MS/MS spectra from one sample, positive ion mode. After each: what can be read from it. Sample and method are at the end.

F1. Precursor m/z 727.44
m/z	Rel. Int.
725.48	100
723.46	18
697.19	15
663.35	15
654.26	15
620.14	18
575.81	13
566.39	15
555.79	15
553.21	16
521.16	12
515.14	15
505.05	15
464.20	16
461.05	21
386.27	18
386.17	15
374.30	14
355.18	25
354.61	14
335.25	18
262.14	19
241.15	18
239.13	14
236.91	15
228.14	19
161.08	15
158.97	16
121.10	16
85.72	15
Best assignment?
Ion formula probably C40H64NaO10+. This scan alone may not settle the call. It comes off at 5.0 min.

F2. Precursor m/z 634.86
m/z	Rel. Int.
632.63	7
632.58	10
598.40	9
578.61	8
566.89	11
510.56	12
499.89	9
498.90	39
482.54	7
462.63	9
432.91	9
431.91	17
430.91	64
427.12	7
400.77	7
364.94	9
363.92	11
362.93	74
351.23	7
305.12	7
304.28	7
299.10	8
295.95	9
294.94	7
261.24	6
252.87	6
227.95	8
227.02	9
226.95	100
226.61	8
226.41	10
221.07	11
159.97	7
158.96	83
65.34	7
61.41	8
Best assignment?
Likely inorganic or metal-containing ion. This scan alone may not settle the call. It comes off at 10.8 min.

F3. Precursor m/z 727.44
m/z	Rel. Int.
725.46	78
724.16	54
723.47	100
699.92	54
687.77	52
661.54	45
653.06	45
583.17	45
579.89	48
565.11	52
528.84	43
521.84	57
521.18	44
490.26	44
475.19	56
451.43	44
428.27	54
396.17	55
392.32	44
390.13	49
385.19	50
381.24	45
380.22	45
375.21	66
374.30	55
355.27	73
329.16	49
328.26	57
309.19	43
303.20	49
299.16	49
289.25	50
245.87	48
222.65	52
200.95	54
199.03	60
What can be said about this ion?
Ion formula probably C40H64NaO10+. This scan alone may not settle the call. It comes off at 4.8 min.

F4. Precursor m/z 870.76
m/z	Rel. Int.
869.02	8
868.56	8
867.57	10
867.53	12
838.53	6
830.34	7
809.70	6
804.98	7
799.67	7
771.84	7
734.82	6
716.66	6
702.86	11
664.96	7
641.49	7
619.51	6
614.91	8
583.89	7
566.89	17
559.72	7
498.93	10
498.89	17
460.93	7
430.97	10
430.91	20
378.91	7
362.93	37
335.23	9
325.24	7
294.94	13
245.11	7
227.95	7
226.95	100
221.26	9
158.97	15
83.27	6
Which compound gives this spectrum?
Ion formula probably C55H100NO6+. This scan alone may not settle the call. It comes off at 10.1 min.

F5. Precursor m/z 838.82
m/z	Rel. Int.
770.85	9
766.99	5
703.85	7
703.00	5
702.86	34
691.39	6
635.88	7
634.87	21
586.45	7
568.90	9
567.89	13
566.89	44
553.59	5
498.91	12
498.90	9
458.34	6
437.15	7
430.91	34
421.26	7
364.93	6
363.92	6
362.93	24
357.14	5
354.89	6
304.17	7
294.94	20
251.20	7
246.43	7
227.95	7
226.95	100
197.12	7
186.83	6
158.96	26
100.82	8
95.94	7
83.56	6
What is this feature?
Likely salt cluster ion: C9H11N2O25Na11K+. This scan alone may not settle the call. It comes off at 12.3 min.

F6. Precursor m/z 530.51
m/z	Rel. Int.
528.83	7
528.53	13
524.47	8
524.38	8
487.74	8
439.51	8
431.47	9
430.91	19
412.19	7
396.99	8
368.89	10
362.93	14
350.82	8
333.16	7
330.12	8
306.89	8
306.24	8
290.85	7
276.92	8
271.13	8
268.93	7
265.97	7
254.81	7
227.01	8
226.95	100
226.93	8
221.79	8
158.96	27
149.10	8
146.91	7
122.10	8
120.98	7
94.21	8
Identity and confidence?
The ion is C32H68NO4+. This ion alone may not settle the call. It comes off at 9.8 min.

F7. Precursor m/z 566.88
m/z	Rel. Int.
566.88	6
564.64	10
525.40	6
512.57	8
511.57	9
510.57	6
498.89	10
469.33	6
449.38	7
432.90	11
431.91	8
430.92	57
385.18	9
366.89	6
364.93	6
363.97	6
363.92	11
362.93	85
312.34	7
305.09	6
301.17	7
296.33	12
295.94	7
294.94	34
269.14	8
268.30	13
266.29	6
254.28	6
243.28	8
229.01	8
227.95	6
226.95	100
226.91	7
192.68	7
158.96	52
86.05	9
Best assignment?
Likely inorganic or metal-containing ion. This scan alone may not settle the call. It comes off at 11.5 min.

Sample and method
Sample origin: Cyanobacteria
Instrument: maXis
Preparation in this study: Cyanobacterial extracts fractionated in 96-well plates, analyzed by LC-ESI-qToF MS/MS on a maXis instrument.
Method: LC-ESI-qToF MS/MS, maXis
Project: Cyanobacteria
MassIVE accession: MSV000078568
